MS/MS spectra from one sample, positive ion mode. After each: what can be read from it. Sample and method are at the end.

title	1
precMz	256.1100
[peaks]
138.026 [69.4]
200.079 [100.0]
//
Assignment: Tentative composition C13H19ClNO2+. This scan alone may not settle the call. Eluted at 7.5 min.

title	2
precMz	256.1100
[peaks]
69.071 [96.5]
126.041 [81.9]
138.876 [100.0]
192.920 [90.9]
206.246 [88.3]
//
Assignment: Tentative composition C13H19ClNO2+. This scan alone may not settle the call. Eluted at 7.3 min.

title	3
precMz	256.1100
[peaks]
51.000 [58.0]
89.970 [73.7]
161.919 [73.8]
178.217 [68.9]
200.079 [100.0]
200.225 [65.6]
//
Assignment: Tentative composition C13H19ClNO2+. This scan alone may not settle the call. Eluted at 7.5 min.

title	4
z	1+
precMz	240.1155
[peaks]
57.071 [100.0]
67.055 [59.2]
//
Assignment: Tentative composition C13H19ClNO+. This scan alone may not settle the call. Eluted at 5.2 min.
Annotated peaks: m/z 67.055 C5H7+; m/z 57.071 C4H9+

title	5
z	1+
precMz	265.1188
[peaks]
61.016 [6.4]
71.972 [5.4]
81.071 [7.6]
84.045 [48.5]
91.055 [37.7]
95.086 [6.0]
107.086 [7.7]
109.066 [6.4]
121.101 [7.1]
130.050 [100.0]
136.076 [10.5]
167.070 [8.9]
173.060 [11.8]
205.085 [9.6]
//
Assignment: [M+H]+ of C13H16N2O4, probably Phenylacetylglutamine, NC(=O)CCC(NC(=O)Cc1ccccc1)C(=O)O. Likely class: Carboxylic acids and derivatives. Eluted at 5.2 min.
Structure candidates for C13H16N2O4 [M+H]+, most likely first: Phenylacetylglutamine, NC(=O)CCC(NC(=O)Cc1ccccc1)C(=O)O: 0.88; not listed: 0.12
Annotated peaks: m/z 205.085 C12H13O3+ (CH4N2O lost); m/z 173.060 C11H9O2+ (C2H8N2O2 lost); m/z 167.070 C9H11O3+ (C4H6N2O lost); m/z 136.076 C8H10NO+ (piece *NC(=O)Cc1ccccc1); m/z 130.050 C5H8NO3+ (piece *C(CCC(N)=O)C(=O)O); m/z 121.101 C9H13+; m/z 109.066 C7H9O+; m/z 107.086 C8H11+; m/z 95.086 C7H11+; m/z 91.055 C7H7+ benzyl/tropylium; m/z 84.045 C4H6NO+; m/z 81.071 C6H9+

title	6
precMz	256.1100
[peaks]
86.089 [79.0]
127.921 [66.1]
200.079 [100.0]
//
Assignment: Tentative composition C13H19ClNO2+. This scan alone may not settle the call. Eluted at 7.4 min.

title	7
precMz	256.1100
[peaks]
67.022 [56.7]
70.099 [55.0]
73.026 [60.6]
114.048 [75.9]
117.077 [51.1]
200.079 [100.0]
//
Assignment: Tentative composition C13H19ClNO2+. This scan alone may not settle the call. Eluted at 7.6 min.

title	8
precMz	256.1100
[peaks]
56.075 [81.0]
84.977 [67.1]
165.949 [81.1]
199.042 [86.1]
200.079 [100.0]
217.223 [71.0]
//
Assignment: Tentative composition C13H19ClNO2+. This scan alone may not settle the call. Eluted at 7.4 min.

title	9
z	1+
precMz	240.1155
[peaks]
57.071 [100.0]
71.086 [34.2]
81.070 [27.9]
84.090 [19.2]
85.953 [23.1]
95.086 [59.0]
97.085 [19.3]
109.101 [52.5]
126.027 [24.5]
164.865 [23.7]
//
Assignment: Tentative composition C13H19ClNO+. Eluted at 5.2 min.
Annotated peaks: m/z 109.101 C8H13+; m/z 95.086 C7H11+; m/z 81.070 C6H9+; m/z 71.086 C5H11+; m/z 57.071 C4H9+

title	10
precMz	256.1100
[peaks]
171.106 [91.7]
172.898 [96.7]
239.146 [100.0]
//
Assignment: Tentative composition C13H19ClNO2+. This scan alone may not settle the call. Eluted at 7.6 min.

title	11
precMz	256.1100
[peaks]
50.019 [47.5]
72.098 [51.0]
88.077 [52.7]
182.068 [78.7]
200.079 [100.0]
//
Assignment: Tentative composition C13H19ClNO2+. This scan alone may not settle the call. Eluted at 7.6 min.

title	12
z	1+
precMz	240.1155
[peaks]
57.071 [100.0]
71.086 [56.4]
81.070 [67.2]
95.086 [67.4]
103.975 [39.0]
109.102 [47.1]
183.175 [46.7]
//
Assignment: Tentative composition C13H19ClNO+. Eluted at 5.3 min.
Annotated peaks: m/z 109.102 C8H13+; m/z 95.086 C7H11+; m/z 81.070 C6H9+; m/z 71.086 C5H11+; m/z 57.071 C4H9+

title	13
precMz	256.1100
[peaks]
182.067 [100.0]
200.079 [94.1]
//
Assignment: Tentative composition C13H19ClNO2+. This scan alone may not settle the call. Eluted at 7.4 min.

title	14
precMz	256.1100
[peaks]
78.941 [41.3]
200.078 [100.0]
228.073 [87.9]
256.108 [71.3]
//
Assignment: Tentative composition C13H19ClNO2+. This scan alone may not settle the call. Eluted at 7.5 min.

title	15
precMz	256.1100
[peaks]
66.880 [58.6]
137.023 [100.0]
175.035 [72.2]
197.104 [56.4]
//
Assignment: Tentative composition C13H19ClNO2+. Eluted at 7.5 min.

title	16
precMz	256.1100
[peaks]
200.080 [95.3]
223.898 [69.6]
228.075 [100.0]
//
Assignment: Tentative composition C13H19ClNO2+. This scan alone may not settle the call. Eluted at 7.6 min.

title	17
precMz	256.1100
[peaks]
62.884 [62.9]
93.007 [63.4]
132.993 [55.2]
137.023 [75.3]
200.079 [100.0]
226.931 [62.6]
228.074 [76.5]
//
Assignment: Tentative composition C13H19ClNO2+. This scan alone may not settle the call. Eluted at 7.5 min.

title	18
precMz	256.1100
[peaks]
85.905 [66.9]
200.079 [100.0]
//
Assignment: Tentative composition C13H19ClNO2+. This scan alone may not settle the call. Eluted at 7.4 min.

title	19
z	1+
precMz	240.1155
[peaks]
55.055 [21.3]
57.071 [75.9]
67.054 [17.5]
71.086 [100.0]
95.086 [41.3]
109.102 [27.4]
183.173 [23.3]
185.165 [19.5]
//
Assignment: Tentative composition C13H19ClNO+. Eluted at 5.2 min.
Annotated peaks: m/z 109.102 C8H13+; m/z 95.086 C7H11+; m/z 71.086 C5H11+; m/z 67.054 C5H7+; m/z 57.071 C4H9+; m/z 55.055 C4H7+

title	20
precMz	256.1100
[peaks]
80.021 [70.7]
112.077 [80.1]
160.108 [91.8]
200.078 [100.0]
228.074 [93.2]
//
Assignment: Tentative composition C13H19ClNO2+. This scan alone may not settle the call. Eluted at 7.3 min.

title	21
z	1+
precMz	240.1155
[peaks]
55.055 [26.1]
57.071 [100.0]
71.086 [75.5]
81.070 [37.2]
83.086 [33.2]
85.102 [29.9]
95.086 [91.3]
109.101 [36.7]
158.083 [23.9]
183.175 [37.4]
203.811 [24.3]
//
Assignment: Tentative composition C13H19ClNO+. Eluted at 5.2 min.
Annotated peaks: m/z 109.101 C8H13+; m/z 95.086 C7H11+; m/z 85.102 C6H13+; m/z 83.086 C6H11+; m/z 81.070 C6H9+; m/z 71.086 C5H11+; m/z 57.071 C4H9+; m/z 55.055 C4H7+

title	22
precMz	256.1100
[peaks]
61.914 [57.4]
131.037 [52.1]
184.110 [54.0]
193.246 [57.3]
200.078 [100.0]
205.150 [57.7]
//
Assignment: Tentative composition C13H19ClNO2+. This scan alone may not settle the call. Eluted at 7.6 min.

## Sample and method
Source given for the study: chemicals
Mass spectrometer: Q Exactive Plus
Study design: Swab extracts in 50% ethanol were compared with standards, blanks and pooled QC runs.
Treatment: carnitine spot, 10 uM
Material: skin swab extract
Extract: 50% ethanol
Method: positive mode, Q Exactive Plus
Dataset: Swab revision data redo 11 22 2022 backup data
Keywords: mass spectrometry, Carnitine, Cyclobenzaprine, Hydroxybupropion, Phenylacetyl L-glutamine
